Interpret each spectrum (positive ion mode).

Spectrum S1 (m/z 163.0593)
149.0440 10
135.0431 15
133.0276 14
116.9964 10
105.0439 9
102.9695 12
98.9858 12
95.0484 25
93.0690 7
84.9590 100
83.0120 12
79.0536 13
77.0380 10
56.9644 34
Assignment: Ion formula probably C6H11O5+. Much of the strong signal is not assigned to this ion. Eluted at 137 s.

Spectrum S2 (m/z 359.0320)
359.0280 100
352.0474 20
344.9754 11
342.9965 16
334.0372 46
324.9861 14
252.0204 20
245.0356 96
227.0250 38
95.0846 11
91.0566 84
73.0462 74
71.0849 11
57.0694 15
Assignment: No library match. No confident formula. Fragments with one fitting formula: 95.0846 C7H11+, 71.0849 C5H11+, 57.0694 C4H9+. Eluted at 137 s.

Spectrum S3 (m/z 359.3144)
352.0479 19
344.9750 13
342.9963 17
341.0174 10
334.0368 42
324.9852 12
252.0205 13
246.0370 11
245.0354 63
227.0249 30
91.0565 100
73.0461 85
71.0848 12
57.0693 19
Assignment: The ion is C21H43O4+. Much of the strong signal is not assigned to this ion. Eluted at 137 s.

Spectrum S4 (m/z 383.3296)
383.3293 100 C27H43O+ (precursor)
327.0758 6
247.2398 12 C18H31+ loss of C9H12O
243.0013 11
233.9973 15
175.1113 6 C12H15O+
169.0347 35
157.1000 7 C12H13+
135.1163 8 C10H15+
109.1004 7 C8H13+
95.0848 13 C7H11+
81.0692 34 C6H9+
69.0695 5 C5H9+
57.0695 6 C4H9+
Assignment: Likely formula C27H42O ([M+H]+, ion C27H43O+). Eluted at 137 s.
Candidates for C27H42O [M+H]+, with the chance of each: 3,5-cholestadien-7-one, CC(C)CCCC(C)C1CCC2C3C(=O)C=C4C=CCCC4(C)C3CCC12C (0.14); CC(C)CCCC(C)C1CCC2C3CC=C4CC(O)C=CC4(C)C3=CCC12C (0.09); none of these (0.77)

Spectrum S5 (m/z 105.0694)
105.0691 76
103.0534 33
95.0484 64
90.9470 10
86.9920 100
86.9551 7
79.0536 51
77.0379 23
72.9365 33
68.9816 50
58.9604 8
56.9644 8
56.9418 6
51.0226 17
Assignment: Ion formula probably C8H9+. Eluted at 138 s.

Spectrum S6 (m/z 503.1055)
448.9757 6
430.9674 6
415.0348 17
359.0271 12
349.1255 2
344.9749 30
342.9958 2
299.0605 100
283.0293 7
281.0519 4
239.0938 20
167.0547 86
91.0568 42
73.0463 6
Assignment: Likely siloxane background ion. Eluted at 138 s.

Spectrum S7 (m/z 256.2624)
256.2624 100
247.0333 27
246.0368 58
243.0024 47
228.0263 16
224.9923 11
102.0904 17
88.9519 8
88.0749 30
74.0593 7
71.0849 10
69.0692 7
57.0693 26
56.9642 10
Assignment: The ion is C16H34NO+. Eluted at 138 s.

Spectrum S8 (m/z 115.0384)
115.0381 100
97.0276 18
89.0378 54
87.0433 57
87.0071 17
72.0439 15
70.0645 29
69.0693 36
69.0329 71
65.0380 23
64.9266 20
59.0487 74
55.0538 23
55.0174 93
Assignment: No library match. No confident formula. Mass differences fit H2O to 97.0276, CO to 87.0433, CH2O2 to 69.0329, C2H4O2 to 55.0174. Fragments with one fitting formula: 97.0276 C5H5O2+, 87.0433 C4H7O2+, 87.0071 C3H3O3+, 69.0329 C4H5O+, 65.0380 C5H5+, 59.0487 C3H7O+, 55.0538 C4H7+, 55.0174 C3H3O+. Eluted at 138 s.

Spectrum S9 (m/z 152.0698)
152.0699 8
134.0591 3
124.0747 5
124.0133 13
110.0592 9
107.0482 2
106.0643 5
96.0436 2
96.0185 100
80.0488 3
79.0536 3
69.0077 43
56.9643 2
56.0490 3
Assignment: The ion is C8H10NO2+. This scan alone may not settle the call. Much of the strong signal is not assigned to this ion. Eluted at 138 s.

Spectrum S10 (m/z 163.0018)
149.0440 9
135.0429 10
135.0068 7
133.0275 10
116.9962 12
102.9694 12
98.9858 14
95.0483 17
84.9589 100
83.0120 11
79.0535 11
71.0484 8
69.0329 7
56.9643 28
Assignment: Likely calcium adduct ion: CaC2H7N2O4+. Eluted at 139 s.

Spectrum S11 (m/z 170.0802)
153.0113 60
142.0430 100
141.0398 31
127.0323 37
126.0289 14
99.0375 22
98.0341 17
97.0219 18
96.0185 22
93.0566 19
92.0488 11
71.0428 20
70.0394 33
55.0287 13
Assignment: The ion is C8H12NO3+. This scan alone may not settle the call. Much of the strong signal is not assigned to this ion. Eluted at 139 s.

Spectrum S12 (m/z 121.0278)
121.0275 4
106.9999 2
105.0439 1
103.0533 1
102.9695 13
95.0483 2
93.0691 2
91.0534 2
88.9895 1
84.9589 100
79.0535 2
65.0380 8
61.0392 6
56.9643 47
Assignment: Ion formula probably C7H5O2+. May be an in-source fragment. Much of the strong signal is not assigned to this ion. Eluted at 139 s.

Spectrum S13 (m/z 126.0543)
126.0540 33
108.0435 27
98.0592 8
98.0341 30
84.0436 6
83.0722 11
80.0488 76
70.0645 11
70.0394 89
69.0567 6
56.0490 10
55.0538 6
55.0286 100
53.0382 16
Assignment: Likely formula C6H7NO2 ([M+H]+, ion C6H8NO2+). Much of the strong signal is not assigned to this ion. Eluted at 139 s.

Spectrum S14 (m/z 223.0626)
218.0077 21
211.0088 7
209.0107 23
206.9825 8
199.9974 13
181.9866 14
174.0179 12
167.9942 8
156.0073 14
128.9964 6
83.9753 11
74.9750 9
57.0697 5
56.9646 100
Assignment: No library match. No confident formula. Fragments with one fitting formula: 57.0697 C4H9+. Eluted at 139 s.

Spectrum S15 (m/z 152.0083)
152.0081 10 C5H2N3O3+ (precursor)
134.0591 3
124.0748 4
124.0132 13 C4H2N3O2+ loss of CO
110.0591 9
107.0482 2
106.0643 4
96.0801 2
96.0436 2
96.0185 100 C3H2N3O+ loss of C2O2
82.0645 2
80.0487 2
79.0535 3
69.0077 51 C2HN2O+ loss of C3HNO2
Assignment: Ion formula probably C5H2N3O3+. May be an in-source fragment. Eluted at 140 s.

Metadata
Sample origin: Homo sapiens
Acquired on: Orbitrap Fusion Lumos
Sample: material: plasma (NIST RM 8231 suite); method: C18 HSS T3, positive mode; group: suite 2 material B; extract: cold ethanol protein precipitation
Dataset: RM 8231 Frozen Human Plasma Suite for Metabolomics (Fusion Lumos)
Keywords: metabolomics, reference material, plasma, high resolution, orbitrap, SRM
